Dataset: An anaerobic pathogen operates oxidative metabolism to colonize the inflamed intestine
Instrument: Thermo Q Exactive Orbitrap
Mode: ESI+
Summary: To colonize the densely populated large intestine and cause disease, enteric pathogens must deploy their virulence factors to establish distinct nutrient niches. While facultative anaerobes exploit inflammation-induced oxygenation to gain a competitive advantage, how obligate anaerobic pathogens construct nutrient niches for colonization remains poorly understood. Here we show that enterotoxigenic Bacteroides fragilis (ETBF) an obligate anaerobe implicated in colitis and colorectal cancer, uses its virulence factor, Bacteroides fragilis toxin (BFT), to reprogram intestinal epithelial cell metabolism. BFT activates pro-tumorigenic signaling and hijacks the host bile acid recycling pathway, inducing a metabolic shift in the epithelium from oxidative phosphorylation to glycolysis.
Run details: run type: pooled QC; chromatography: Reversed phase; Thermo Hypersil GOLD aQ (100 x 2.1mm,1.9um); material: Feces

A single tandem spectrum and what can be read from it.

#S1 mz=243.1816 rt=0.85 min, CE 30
strong (>30%): 243.1818 [C11H23N4O2+ precursor] 226.1549 [C11H20N3O2+] 72.0809 [C4H10N+] 84.0813 [C5H10N+] 219.9848
medium (5-30%): 110.0712 [C5H8N3+] 169.1337 [C9H17N2O+] 237.9724 201.9743 70.0652 [C4H8N+] 112.1120 [C7H14N+] 58.0654 [C3H8N+] 129.1384 [C7H17N2+] 155.1182 [C8H15N2O+]
-> Tentative composition C11H23N4O2+. The spectrum may be mixed.
